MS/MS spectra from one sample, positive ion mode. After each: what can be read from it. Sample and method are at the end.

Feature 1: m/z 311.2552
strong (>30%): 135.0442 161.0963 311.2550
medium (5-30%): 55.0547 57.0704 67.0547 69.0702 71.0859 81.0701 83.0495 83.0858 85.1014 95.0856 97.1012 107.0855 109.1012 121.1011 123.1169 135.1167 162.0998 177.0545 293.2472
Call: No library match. Candidate ion formulas, none certain: C17H36NaO3+, score 0.12. Small ions: 109.1012 C8H13+, 107.0855 C8H11+, 97.1012 C7H13+, 95.0856 C7H11+, 85.1014 C6H13+, 83.0858 C6H11+, 81.0701 C6H9+, 71.0859 C5H11+, 69.0702 C5H9+, 67.0547 C5H7+, 57.0704 C4H9+, 55.0547 C4H7+. RT = 292 s

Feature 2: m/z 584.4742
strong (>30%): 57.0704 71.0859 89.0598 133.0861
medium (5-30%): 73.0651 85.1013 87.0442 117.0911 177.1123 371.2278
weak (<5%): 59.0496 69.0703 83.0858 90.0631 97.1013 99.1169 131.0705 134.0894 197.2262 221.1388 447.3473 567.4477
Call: Tentatively CCCCCCCCCCCCCCOCCOCCOCCOCCOCCOCCOCCOCCO or a related isomer (C30H62O9, [M+NH4]+). Estimated probability 0.51. RT = 293 s.
Chance of each structure for C30H62O9 [M+NH4]+: 0.51 CCCCCCCCCCCCCCOCCOCCOCCOCCOCCOCCOCCOCCO; 0.49 something else
Assigned peaks: m/z 57.0704 C4H9+; m/z 71.0859 C5H11+; m/z 73.0651 C4H9O+; m/z 85.1013 C6H13+; m/z 87.0442 C4H7O2+; m/z 89.0598 C4H9O2+; m/z 117.0911 C6H13O2+; m/z 133.0861 C6H13O3+; m/z 177.1123 C8H17O4+; m/z 371.2278 C16H35O9+

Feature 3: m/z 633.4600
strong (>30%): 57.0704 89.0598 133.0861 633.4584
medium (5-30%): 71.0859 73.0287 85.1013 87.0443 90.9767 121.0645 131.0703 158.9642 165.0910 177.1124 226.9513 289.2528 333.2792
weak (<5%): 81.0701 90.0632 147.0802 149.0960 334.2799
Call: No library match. Candidate ion formulas, none certain: C34H65O10+, score 0.13. Small ions: 89.0598 C4H9O2+, 87.0443 C4H7O2+, 85.1013 C6H13+, 73.0287 C3H5O2+, 71.0859 C5H11+, 57.0704 C4H9+. RT = 293 s

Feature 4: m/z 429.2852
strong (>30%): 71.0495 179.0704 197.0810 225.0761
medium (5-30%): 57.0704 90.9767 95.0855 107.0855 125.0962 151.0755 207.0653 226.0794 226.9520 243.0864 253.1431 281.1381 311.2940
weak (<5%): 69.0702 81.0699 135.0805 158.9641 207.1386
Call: Ion C23H41O7+, likely [M+H]+ of C23H40O7; structure open. Estimated probability 0.89. RT = 291 s.
Assigned peaks: m/z 57.0704 C4H9+; m/z 71.0495 C4H7O+; m/z 95.0855 C7H11+; m/z 107.0855 C8H11+; m/z 125.0962 C8H13O+; m/z 151.0755 C9H11O2+; m/z 179.0704 C10H11O3+; m/z 197.0810 C10H13O4+; m/z 207.0653 C11H11O4+; m/z 225.0761 C11H13O5+; m/z 243.0864 C11H15O6+; m/z 253.1431 C14H21O4+; m/z 311.2940 C20H39O2+

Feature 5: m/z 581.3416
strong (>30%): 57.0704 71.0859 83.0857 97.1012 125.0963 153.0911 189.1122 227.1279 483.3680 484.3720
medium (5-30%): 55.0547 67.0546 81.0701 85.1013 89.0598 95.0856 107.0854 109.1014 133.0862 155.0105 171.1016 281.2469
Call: Probably PA 25:1;O2, C28H53O10P, as [M+H]+. Estimated probability 0.85. RT = 292 s.
Assigned peaks: m/z 55.0547 C4H7+; m/z 57.0704 C4H9+; m/z 67.0546 C5H7+; m/z 71.0859 C5H11+; m/z 81.0701 C6H9+; m/z 83.0857 C6H11+; m/z 85.1013 C6H13+; m/z 89.0598 C4H9O2+; m/z 95.0856 C7H11+; m/z 97.1012 C7H13+; m/z 107.0854 C8H11+; m/z 109.1014 C8H13+; m/z 125.0963 C8H13O+; m/z 133.0862 C6H13O3+; m/z 153.0911 C9H13O2+; m/z 155.0105 C3H8O5P+; m/z 171.1016 C9H15O3+; m/z 189.1122 C9H17O4+; m/z 227.1279 C12H19O4+; m/z 281.2469 C18H33O2+; m/z 483.3680 C28H51O6+ loss of H3PO4

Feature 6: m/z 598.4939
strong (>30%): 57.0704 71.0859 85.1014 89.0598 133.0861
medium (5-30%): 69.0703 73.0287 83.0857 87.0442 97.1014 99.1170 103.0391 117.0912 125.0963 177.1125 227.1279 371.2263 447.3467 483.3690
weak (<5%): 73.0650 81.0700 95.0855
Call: Tentatively CCCCCCCCCCCCCCCOCCOCCOCCOCCOCCOCCOCCOCCO or a related isomer (C31H64O9, [M+NH4]+). Class: Organooxygen compounds. Estimated probability 0.63. RT = 294 s.
Chance of each structure for C31H64O9 [M+NH4]+: 0.63 CCCCCCCCCCCCCCCOCCOCCOCCOCCOCCOCCOCCOCCO; 0.37 something else
Assigned peaks: m/z 57.0704 C4H9+; m/z 69.0703 C5H9+; m/z 71.0859 C5H11+; m/z 73.0287 C3H5O2+; m/z 73.0650 C4H9O+; m/z 81.0700 C6H9+; m/z 83.0857 C6H11+; m/z 85.1014 C6H13+; m/z 87.0442 C4H7O2+; m/z 95.0855 C7H11+; m/z 97.1014 C7H13+; m/z 99.1170 C7H15+; m/z 103.0391 C4H7O3+; m/z 117.0912 C6H13O2+; m/z 125.0963 C8H13O+; m/z 227.1279 C12H19O4+; m/z 371.2263 C16H35O9+

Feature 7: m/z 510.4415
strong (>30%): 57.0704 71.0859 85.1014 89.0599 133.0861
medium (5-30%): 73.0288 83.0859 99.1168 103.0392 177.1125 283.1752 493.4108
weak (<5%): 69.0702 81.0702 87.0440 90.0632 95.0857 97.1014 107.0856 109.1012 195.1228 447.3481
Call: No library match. No formula scored well. Small ions: 103.0392 C4H7O3+, 99.1168 C7H15+, 89.0599 C4H9O2+, 85.1014 C6H13+, 83.0859 C6H11+, 73.0288 C3H5O2+, 71.0859 C5H11+, 57.0704 C4H9+. RT = 294 s

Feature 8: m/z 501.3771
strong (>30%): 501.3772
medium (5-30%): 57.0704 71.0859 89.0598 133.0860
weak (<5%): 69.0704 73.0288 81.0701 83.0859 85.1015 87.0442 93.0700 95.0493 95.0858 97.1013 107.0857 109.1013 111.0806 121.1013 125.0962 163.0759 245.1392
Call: Tentatively 3,6,9,12,15,18-Hexaoxadotriacontan-1-ol, CCCCCCCCCCCCCCOCCOCCOCCOCCOCCOCCO or a related isomer (C26H54O7, [M+Na]+). Another ion of the same compound would help confirm this. Estimated probability 0.56. RT = 291 s.
Assigned peaks: m/z 57.0704 C4H9+; m/z 69.0704 C5H9+; m/z 71.0859 C5H11+; m/z 73.0288 C3H5O2+; m/z 81.0701 C6H9+; m/z 83.0859 C6H11+; m/z 85.1015 C6H13+; m/z 87.0442 C4H7O2+; m/z 93.0700 C7H9+; m/z 95.0493 C6H7O+; m/z 95.0858 C7H11+; m/z 97.1013 C7H13+; m/z 107.0857 C8H11+; m/z 109.1013 C8H13+; m/z 111.0806 C7H11O+; m/z 121.1013 C9H13+; m/z 125.0962 C8H13O+; m/z 163.0759 C10H11O2+; m/z 245.1392 C12H21O5+; m/z 501.3772 C26H54NaO7+ precursor

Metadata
Sample origin: Homo sapiens
Instrument: Q Exactive
Run details: method: C18 reverse phase, positive ESI, Q Exactive; time: day 7; material: arm skin swab; extract: ethanol-water (9:1)
Accession: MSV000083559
